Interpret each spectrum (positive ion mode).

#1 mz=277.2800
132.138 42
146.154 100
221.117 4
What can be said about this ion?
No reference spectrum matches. No confident formula. RT = 5147 s

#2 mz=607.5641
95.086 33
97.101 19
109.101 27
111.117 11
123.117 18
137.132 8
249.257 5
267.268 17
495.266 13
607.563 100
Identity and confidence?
Composition C39H75O4+; not identified further. Likely class: Glycerolipids. Confidence 1.00. RT = 5149 s.
Assigned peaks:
  m/z 95.086 C7H11+
  m/z 97.101 C7H13+
  m/z 109.101 C8H13+
  m/z 111.117 C8H15+
  m/z 123.117 C9H15+
  m/z 137.132 C10H17+
  m/z 249.257 C18H33+
  m/z 267.268 C18H35O+
  m/z 607.563 C39H75O4+ (precursor)

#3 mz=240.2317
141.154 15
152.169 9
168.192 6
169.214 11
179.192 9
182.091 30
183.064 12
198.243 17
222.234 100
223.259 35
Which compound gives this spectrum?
Ion formula probably C15H30NO+. This scan alone may not settle the call. Some main peaks are unassigned, so the spectrum may be mixed. RT = 5154 s

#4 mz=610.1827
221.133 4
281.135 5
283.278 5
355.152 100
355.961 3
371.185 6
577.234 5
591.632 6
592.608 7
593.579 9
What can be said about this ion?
Reads as siloxane background ion. This scan alone may not settle the call. Confidence 0.93. RT = 5158 s

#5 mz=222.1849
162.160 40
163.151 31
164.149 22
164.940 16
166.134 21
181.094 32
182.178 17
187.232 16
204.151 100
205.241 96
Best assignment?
Ion formula probably C14H24NO+. Some main peaks are unassigned, so the spectrum may be mixed. RT = 5159 s

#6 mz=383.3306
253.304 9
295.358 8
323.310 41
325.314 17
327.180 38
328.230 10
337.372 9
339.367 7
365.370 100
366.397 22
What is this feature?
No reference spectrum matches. No confident formula. Mass differences fit C2H4O2 to 323.310. RT = 5162 s

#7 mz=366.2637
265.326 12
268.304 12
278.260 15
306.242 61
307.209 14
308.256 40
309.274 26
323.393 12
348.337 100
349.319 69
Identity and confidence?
Ion formula probably C21H36NO4+. RT = 5170 s

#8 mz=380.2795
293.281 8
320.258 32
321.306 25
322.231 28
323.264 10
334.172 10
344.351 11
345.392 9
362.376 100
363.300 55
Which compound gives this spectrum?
Ion formula probably C22H38NO4+. Some main peaks are unassigned, so the spectrum may be mixed. RT = 5174 s

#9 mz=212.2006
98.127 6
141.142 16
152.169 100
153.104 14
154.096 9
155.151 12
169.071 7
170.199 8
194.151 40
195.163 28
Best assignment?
Ion formula probably C13H26NO+. Some main peaks are unassigned, so the spectrum may be mixed. RT = 5178 s

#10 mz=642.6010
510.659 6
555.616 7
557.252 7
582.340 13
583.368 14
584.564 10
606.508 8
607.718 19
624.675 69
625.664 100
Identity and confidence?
Ion formula probably C39H80NO5+. RT = 5181 s

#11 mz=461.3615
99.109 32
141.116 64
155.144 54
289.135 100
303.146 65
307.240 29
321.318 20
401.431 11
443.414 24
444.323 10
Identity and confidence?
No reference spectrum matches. No confident formula. By mass alone: 155.144 C10H19O+. RT = 5185 s

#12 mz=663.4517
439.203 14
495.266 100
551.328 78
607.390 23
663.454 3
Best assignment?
Likely Tris(2,4-di-tert-butylphenyl)phosphate, CC(C)(C)c1ccc(OP(=O)(Oc2ccc(C(C)(C)C)cc2C(C)(C)C)Oc2ccc(C(C)(C)C)cc2C(C)(C)C)c(C(C)(C)C)c1 (C42H63O4P, [M+H]+). Likely class: Organic phosphoric acids and derivatives. Confidence 0.80. RT = 5186 s.
Assigned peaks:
  m/z 439.203 C26H32O4P+
  m/z 495.266 C30H40O4P+ (C12H24 lost)
  m/z 551.328 C34H48O4P+ (C8H16 lost)
  m/z 607.390 C38H56O4P+ (C4H8 lost)
  m/z 663.454 C42H64O4P+ (precursor)
Structure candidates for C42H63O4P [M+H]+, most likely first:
  Tris(2,4-di-tert-butylphenyl)phosphate, CC(C)(C)c1ccc(OP(=O)(Oc2ccc(C(C)(C)C)cc2C(C)(C)C)Oc2ccc(C(C)(C)C)cc2C(C)(C)C)c(C(C)(C)C)c1: 80%
  tris(3,5-ditert-butylphenyl) phosphate, CC(C)(C)c1cc(OP(=O)(Oc2cc(C(C)(C)C)cc(C(C)(C)C)c2)Oc2cc(C(C)(C)C)cc(C(C)(C)C)c2)cc(C(C)(C)C)c1: 4%
  other: 16%

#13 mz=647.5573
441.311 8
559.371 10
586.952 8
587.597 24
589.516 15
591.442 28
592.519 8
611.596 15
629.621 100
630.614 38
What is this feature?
Composition C39H76NaO5+; not identified further. This scan alone may not settle the call. RT = 5191 s

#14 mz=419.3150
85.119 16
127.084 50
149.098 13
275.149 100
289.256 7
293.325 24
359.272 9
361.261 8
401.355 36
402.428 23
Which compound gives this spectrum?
Ion formula probably C26H43O4+. Some main peaks are unassigned, so the spectrum may be mixed. RT = 5200 s

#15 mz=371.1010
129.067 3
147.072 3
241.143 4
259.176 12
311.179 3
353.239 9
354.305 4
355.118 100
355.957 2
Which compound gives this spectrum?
Reads as siloxane background ion. This scan alone may not settle the call. Confidence 0.93. RT = 5203 s

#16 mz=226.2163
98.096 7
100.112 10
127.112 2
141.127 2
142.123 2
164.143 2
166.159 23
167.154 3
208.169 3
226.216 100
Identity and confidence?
Likely formula C14H27NO ([M+H]+, ion C14H28NO+). Confidence 0.86. RT = 5203 s.
Assigned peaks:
  m/z 98.096 C6H12N+ (C8H16O lost)
  m/z 100.112 C6H14N+ (C8H14O lost)
  m/z 127.112 C8H15O+ (C6H13N lost)
  m/z 141.127 C9H17O+ (C5H11N lost)
  m/z 142.123 C8H16NO+ (C6H12 lost)
  m/z 164.143 C11H18N+ (C3H10O lost)
  m/z 166.159 C11H20N+ (C3H8O lost)
  m/z 226.216 C14H28NO+ (precursor)

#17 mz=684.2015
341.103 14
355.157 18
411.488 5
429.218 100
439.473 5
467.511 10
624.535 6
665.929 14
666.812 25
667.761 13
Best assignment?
Reads as siloxane background ion. This scan alone may not settle the call. Confidence 0.93. RT = 5205 s

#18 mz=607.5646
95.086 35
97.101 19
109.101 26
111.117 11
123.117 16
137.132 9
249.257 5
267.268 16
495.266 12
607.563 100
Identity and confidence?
Composition C39H75O4+; not identified further. Likely class: Glycerolipids. Confidence 1.00. RT = 5210 s.
Assigned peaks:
  m/z 95.086 C7H11+
  m/z 97.101 C7H13+
  m/z 109.101 C8H13+
  m/z 111.117 C8H15+
  m/z 123.117 C9H15+
  m/z 137.132 C10H17+
  m/z 249.257 C18H33+
  m/z 267.268 C18H35O+
  m/z 607.563 C39H75O4+ (precursor)

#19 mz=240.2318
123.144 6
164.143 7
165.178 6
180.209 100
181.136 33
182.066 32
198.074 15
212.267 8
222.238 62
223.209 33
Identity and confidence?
Ion formula probably C15H30NO+. Some main peaks are unassigned, so the spectrum may be mixed. RT = 5216 s

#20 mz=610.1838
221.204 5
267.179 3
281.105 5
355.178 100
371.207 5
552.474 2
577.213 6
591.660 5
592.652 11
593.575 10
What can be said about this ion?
Reads as siloxane background ion. This scan alone may not settle the call. Confidence 0.93. RT = 5217 s

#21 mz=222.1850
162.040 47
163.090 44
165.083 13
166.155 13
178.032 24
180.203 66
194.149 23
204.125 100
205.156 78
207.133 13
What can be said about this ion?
Ion formula probably C14H24NO+. Some main peaks are unassigned, so the spectrum may be mixed. RT = 5219 s

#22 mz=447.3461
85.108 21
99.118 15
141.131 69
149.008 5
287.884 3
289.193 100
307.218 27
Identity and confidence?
Ion formula probably C28H47O4+. Some main peaks are unassigned, so the spectrum may be mixed. RT = 5230 s

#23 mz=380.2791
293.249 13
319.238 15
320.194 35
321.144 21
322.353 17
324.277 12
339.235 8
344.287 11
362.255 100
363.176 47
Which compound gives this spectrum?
Ion formula probably C22H38NO4+. Some main peaks are unassigned, so the spectrum may be mixed. RT = 5235 s

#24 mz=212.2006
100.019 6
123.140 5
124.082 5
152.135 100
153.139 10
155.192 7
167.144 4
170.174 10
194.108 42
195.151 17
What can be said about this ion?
Ion formula probably C13H26NO+. Some main peaks are unassigned, so the spectrum may be mixed. RT = 5239 s

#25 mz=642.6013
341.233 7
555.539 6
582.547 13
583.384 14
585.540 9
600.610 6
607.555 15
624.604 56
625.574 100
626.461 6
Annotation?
Ion formula probably C39H80NO5+. Confidence 0.88. RT = 5242 s.
Assigned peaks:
  m/z 582.547 C36H72NO4+ (C3H8O lost)
  m/z 625.574 C39H77O5+ (NH3 lost)

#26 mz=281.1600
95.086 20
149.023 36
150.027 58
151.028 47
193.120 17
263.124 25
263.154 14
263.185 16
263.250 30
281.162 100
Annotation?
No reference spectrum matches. No confident formula. RT = 5243 s

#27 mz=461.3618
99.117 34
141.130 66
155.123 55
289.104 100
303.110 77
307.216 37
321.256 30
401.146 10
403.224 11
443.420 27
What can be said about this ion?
Ion formula probably C29H49O4+. This scan alone may not settle the call. Some main peaks are unassigned, so the spectrum may be mixed. RT = 5246 s

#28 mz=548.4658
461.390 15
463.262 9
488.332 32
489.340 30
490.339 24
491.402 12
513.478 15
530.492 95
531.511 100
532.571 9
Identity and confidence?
Ion formula probably C34H62NO4+. This scan alone may not settle the call. RT = 5249 s

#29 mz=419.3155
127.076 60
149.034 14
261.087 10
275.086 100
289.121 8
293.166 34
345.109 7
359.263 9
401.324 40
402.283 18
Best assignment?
Ion formula probably C26H43O4+. This scan alone may not settle the call. Some main peaks are unassigned, so the spectrum may be mixed. RT = 5261 s

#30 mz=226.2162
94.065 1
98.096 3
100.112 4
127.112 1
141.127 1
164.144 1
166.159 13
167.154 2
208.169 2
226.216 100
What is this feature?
Likely formula C14H27NO ([M+H]+, ion C14H28NO+). Confidence 0.86. RT = 5263 s.
Assigned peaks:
  m/z 94.065 C6H8N+ (C8H20O lost)
  m/z 98.096 C6H12N+ (C8H16O lost)
  m/z 100.112 C6H14N+ (C8H14O lost)
  m/z 127.112 C8H15O+ (C6H13N lost)
  m/z 141.127 C9H17O+ (C5H11N lost)
  m/z 164.144 C11H18N+ (C3H10O lost)
  m/z 166.159 C11H20N+ (C3H8O lost)
  m/z 226.216 C14H28NO+ (precursor)

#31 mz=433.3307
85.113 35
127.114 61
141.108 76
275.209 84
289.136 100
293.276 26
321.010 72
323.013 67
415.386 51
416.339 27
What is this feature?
Ion formula probably C27H45O4+. Some main peaks are unassigned, so the spectrum may be mixed. RT = 5270 s

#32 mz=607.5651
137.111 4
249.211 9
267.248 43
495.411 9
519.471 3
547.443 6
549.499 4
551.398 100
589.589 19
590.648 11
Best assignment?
Composition C39H75O4+; not identified further. This scan alone may not settle the call. RT = 5272 s

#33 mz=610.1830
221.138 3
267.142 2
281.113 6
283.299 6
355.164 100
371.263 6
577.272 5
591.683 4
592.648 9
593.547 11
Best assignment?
Reads as siloxane background ion. This scan alone may not settle the call. Confidence 0.93. RT = 5279 s

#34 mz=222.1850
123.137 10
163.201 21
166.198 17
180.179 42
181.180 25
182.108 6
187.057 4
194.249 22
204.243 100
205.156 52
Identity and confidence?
Ion formula probably C14H24NO+. Some main peaks are unassigned, so the spectrum may be mixed. RT = 5281 s

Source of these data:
Sample origin: Mus musculus; MERS coronavirus
MS platform: LTQ Orbitrap Velos
This injection: treatment: icMERS-CoV MA1 infection, 5x10^4 pfu; dose: 5x10^4 pfu; method: lipidomics LC-MS/MS positive mode, LTQ Orbitrap Velos, HSS T3; time: day 7; strain: C57BL/6J-hDPP4; material: lung
Study: Mouse lung lipidome response to an icMERS coronavirus MM001
Keywords: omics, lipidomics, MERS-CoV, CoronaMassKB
